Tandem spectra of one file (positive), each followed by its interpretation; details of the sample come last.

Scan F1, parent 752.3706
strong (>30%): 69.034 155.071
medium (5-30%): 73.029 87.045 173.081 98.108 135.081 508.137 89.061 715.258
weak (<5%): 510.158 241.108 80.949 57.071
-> Fragment formulas: 155.071 C8H11O3+, 87.045 C4H7O2+, 73.029 C3H5O2+, 69.034 C4H5O+. Likely formula C34H54O17 ([M+NH4]+, ion C34H58NO17+). Class: Carboxylic acids and derivatives. (p = 0.88). Eluted at 3.9 min.
Structure candidates for C34H54O17 [M+NH4]+, most likely first: CCOC(=O)CC(C)OC(=O)CC(C)OC(=O)CC(C)OC(=O)CC(C)OC(=O)CC(C)OC(=O)CC(C)OC(=O)CC(C)OC(=O)CC(C)O (in silico) (0.21) | none of these (0.79)

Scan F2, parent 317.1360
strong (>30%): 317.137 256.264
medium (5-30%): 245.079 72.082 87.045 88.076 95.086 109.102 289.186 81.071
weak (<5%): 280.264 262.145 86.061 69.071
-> Fragment formulas: 245.079 C12H14NaO4+, 95.086 C7H11+, 87.045 C4H7O2+. Ion formula probably C16H22NaO5+. Eluted at 3.9 min.

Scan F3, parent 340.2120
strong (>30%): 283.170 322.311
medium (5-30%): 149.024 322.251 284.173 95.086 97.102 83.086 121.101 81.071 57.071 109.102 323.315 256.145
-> Fragments with one fitting formula: 121.101 C9H13+, 109.102 C8H13+, 97.102 C7H13+, 95.086 C7H11+, 83.086 C6H11+, 81.071 C6H9+, 57.071 C4H9+. No formula scored well. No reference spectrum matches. Eluted at 3.9 min.

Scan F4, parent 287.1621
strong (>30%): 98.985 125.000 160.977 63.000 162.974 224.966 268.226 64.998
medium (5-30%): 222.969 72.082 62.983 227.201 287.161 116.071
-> Ion formula probably C13H28KO4+. This ion alone may not settle the call. Much of the strong signal is not assigned to this ion. Eluted at 3.9 min.

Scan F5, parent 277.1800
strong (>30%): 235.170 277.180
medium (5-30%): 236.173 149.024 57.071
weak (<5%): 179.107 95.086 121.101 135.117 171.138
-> Precursor loses C2H2O to 235.170. Main product ions: 235.170 C15H23O2+, 149.024 C8H5O3+, 57.071 C4H9+. Likely formula C17H24O3 ([M+H]+, ion C17H25O3+). (p = 0.83). Eluted at 3.9 min.
Structure candidates for C17H24O3 [M+H]+, most likely first: (2,6-ditert-butyl-4-formylphenyl) acetate, CC(=O)Oc1c(C(C)(C)C)cc(C=O)cc1C(C)(C)C (0.17) | (2,4-ditert-butyl-6-formylphenyl) acetate, CC(=O)Oc1c(C=O)cc(C(C)(C)C)cc1C(C)(C)C (0.03) | none of these (0.80)

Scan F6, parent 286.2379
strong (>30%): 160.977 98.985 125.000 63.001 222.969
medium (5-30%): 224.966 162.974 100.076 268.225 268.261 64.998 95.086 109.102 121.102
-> Fragments: 121.102 C9H13+, 109.102 C8H13+, 95.086 C7H11+. Ion formula probably C16H32NO3+. Much of the strong signal is not assigned to this ion. Eluted at 3.9 min.

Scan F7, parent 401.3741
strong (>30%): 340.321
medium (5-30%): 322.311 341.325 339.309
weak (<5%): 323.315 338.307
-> Main product ions: 340.321 C21H42NO2+, 322.311 C21H40NO+. [M+H]+ of C23H48N2O3; a weak lead is CCCCCCC(O)CCCCCCCCCCC(=O)NCCC[N+](C)(C)[O-] or something close to it. Class: Fatty Acyls. (p = 0.68). Eluted at 3.9 min.
Structure candidates for C23H48N2O3 [M+H]+, most likely first: CCCCCCC(O)CCCCCCCCCCC(=O)NCCC[N+](C)(C)[O-] (0.68) | none of these (0.32)

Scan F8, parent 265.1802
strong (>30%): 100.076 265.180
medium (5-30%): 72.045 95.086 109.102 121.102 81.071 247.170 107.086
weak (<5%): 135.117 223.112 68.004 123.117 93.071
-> Main product ions: 121.102 C9H13+, 109.102 C8H13+, 95.086 C7H11+, 81.071 C6H9+. Ion formula probably C16H25O3+. Much of the strong signal is not assigned to this ion. Eluted at 3.9 min.

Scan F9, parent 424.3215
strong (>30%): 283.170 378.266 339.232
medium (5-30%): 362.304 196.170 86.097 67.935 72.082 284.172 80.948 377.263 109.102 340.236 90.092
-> Fragments with one fitting formula: 109.102 C8H13+, 90.092 C4H12NO+, 86.097 C5H12N+, 72.082 C4H10N+. Often a marker: 86.097 (leucine or isoleucine immonium); isomers are possible. No formula scored well. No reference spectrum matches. Eluted at 4.0 min.

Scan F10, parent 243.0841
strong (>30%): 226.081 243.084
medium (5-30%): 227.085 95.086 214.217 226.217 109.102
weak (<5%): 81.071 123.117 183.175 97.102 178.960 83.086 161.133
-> Formula candidates: C15H15OS+ (60% of fragment height); C9H16NaO6+ (60% of fragment height). Assuming C15H15OS+: main product ions: 95.086 C7H11+, 81.071 C6H9+. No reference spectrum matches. Eluted at 4.0 min.

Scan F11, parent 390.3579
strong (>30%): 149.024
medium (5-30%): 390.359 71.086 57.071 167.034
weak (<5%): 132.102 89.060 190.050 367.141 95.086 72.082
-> Assigned ions: 71.086 C5H11+, 57.071 C4H9+. Ion formula C22H48NO4+; adduct and structure open. Eluted at 4.0 min.

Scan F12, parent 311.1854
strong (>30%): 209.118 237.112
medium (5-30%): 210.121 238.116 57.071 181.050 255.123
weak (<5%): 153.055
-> Peaks explained: 255.123 C13H19O5+, 237.112 C13H17O4+, 209.118 C12H17O3+, 181.050 C9H9O4+, 57.071 C4H9+. Likely formula C17H26O5 ([M+H]+, ion C17H27O5+). (p = 0.82). Eluted at 4.0 min.

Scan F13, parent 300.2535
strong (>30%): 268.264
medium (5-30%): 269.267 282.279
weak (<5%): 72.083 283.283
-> Ion formula probably C17H34NO3+. Eluted at 4.0 min.

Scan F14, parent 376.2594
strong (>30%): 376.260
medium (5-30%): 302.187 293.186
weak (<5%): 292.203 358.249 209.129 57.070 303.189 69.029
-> Main product ions: 302.187 C17H24N3O2+, 293.186 C16H25N2O3+, 292.203 C16H26N3O2+. Likely CC(C)(C)C(=O)Nc1cc(NC(=O)C(C)(C)C)cc(NC(=O)C(C)(C)C)c1 (C21H33N3O3, [M+H]+). Class: Benzene and substituted derivatives. (p = 0.76). Eluted at 4.0 min.
Structure candidates for C21H33N3O3 [M+H]+, most likely first: CC(C)(C)C(=O)Nc1cc(NC(=O)C(C)(C)C)cc(NC(=O)C(C)(C)C)c1 (0.76) | none of these (0.24)

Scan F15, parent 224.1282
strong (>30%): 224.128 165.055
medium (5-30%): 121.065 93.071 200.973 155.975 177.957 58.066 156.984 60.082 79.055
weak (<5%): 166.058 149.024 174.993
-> Precursor loses C3H9N to 165.055. Assigned ions: 165.055 C9H9O3+, 121.065 C8H9O+. Ion formula probably C12H18NO3+. (p = 0.76). Eluted at 4.0 min.

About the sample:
Sample origin: Mus musculus
MS platform: Q Exactive Plus
Run details: treatment: imidacloprid; strain: Neuro-2a; material: cells
Study: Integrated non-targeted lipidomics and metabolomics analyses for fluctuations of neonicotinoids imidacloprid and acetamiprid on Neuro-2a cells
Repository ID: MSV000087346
